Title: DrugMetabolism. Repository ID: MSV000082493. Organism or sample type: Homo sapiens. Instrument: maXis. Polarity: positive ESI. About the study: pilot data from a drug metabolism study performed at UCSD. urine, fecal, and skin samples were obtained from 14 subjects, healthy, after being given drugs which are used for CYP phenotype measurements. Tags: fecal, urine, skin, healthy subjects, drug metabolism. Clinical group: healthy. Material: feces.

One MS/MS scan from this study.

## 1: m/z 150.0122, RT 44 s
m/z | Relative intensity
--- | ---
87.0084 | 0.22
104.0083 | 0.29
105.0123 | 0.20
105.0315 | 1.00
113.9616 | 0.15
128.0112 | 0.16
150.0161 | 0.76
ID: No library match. Formula candidates: C6H4N3S+ (45% of fragment height). If right, neutral C6H3N3S, [M+H]+.
